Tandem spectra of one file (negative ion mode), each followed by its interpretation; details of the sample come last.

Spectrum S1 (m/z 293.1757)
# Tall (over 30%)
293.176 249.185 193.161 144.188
C17H25O4-; most likely C17H26O4 as [M-H]-. No structure assigned. Estimated probability 0.78. The spectrum may be mixed. tR 4.3 min. CE 30.
Fragment ions: m/z 193.161 C13H21O- (C4H4O3 lost); m/z 249.185 C16H25O2- (CO2 lost); m/z 293.176 C17H25O4- (precursor)
Ranked candidates for C17H26O4 [M-H]-: CC(C(=O)O)C(=O)OC1(C(C)C)C2CC3CC(C2)CC1C3 (9%); CC(C(=O)O)C(=O)OC1(C(C)C)CC2CC1C1CCCC21 (3%); not listed (88%)

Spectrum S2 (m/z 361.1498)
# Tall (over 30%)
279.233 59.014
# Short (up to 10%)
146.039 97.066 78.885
Best ion formula, uncertain: C16H25O9-. A better scan would help confirm this. Some main peaks are unassigned, so the spectrum may be mixed. The spectrum may be mixed. tR 4.3 min. CE 30.

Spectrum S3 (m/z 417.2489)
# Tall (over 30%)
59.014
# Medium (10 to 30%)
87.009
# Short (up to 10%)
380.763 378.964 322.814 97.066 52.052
Best ion formula, uncertain: C21H37O8-. Estimated probability 0.82. The spectrum may be mixed. tR 4.3 min. CE 30.
Fragment ions: m/z 59.014 C2H3O2-; m/z 87.009 C3H3O3-; m/z 97.066 C6H9O-

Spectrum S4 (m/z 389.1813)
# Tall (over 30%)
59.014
Composition C18H29O9-; not identified further. A better scan would help confirm this. Estimated probability 0.97. The spectrum may be mixed. tR 4.3 min. CE 30.
Fragment ions: m/z 59.014 C2H3O2-

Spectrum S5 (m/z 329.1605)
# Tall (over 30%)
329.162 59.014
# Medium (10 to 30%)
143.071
Best ion formula, uncertain: C16H25O7-. A better scan would help confirm this. Estimated probability 0.83. tR 4.3 min. CE 30.
Fragment ions: m/z 59.014 C2H3O2-; m/z 143.071 C7H11O3- (C9H14O4 lost); m/z 329.162 C16H25O7- (precursor)

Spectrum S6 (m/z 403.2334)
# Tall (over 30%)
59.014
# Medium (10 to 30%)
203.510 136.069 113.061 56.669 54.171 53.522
Composition C20H35O8-; not identified further. Estimated probability 0.94. The spectrum may be mixed. tR 4.3 min. CE 30.
Fragment ions: m/z 59.014 C2H3O2-; m/z 113.061 C6H9O2-

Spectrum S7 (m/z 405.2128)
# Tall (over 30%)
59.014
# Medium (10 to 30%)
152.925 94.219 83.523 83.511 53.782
Best ion formula, uncertain: C19H33O9-. A better scan would help confirm this. The spectrum may be mixed. tR 4.3 min. CE 30.

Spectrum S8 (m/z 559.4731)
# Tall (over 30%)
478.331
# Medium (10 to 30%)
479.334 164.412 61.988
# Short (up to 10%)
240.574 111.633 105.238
Best ion formula, uncertain: C36H63O4-. A better scan would help confirm this. Some main peaks are unassigned, so the spectrum may be mixed. The spectrum may be mixed. tR 4.3 min. CE 30.

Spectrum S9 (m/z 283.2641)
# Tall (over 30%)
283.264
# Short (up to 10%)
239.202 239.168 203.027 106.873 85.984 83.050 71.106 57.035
Best ion formula, uncertain: C18H35O2-. tR 4.3 min. CE 30.

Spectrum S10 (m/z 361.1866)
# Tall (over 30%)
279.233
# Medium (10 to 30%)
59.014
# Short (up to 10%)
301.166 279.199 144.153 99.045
Composition C17H29O8-; not identified further. A better scan would help confirm this. Some main peaks are unassigned, so the spectrum may be mixed. The spectrum may be mixed. tR 4.3 min. CE 30.

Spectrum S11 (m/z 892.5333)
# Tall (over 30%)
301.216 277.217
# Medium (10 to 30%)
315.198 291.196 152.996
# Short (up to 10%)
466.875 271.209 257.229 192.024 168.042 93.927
C48H79NO12P-; most likely C48H80NO12P as [M-H]-. No structure assigned. Estimated probability 0.70. tR 4.3 min. CE 30.
Fragment ions: m/z 152.996 C3H6O5P-; m/z 168.042 C4H11NO4P-; m/z 277.217 C18H29O2-; m/z 291.196 C18H27O3-; m/z 301.216 C20H29O2-; m/z 315.198 C20H27O3-

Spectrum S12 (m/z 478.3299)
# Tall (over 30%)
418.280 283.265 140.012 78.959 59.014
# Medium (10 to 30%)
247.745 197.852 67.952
A weak lead: LPE O-19:1, C24H50NO6P, [M-H]-. Estimated probability 0.66. tR 4.3 min. CE 30.
Fragment ions: m/z 59.014 C2H3O2-; m/z 78.959 O3P-; m/z 140.012 C2H7NO4P-; m/z 283.265 C18H35O2- (C6H14NO4P lost)

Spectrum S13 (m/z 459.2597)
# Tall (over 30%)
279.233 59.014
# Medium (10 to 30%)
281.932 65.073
Best ion formula, uncertain: C23H39O9-. This ion alone may not settle the call. Estimated probability 0.78. The spectrum may be mixed. tR 4.3 min. CE 30.
Fragment ions: m/z 59.014 C2H3O2-; m/z 279.233 C18H31O2- (C5H8O7 lost)

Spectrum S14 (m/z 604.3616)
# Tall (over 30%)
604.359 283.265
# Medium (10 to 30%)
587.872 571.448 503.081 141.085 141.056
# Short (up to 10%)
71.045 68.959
Best ion formula, uncertain: C30H55NO9P-. tR 4.3 min. CE 30.
Fragment ions: m/z 141.056 C7H9O3-; m/z 283.265 C18H35O2-; m/z 604.359 C30H55NO9P- (precursor)

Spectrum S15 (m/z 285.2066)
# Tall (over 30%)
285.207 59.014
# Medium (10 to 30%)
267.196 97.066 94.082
C16H29O4-; most likely C16H30O4 as [M-H]-. No structure assigned. Estimated probability 0.73. The spectrum may be mixed. tR 4.3 min. CE 30.
Fragment ions: m/z 59.014 C2H3O2-; m/z 97.066 C6H9O- (C10H20O3 lost); m/z 267.196 C16H27O3- (H2O lost); m/z 285.207 C16H29O4- (precursor)

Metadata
Organism or sample type: Caenorhabditis elegans
Instrument: Thermo Orbitrap ID-X Tribrid
Material: whole worms (day 1 adults)
Method: negative mode lipidomics, C18
Medium: NGM plates with OP50, 51 mM NaCl
Time: day 1 adult
Genotype: wild type
Run details: sample source: C.Elegans tissue
Project: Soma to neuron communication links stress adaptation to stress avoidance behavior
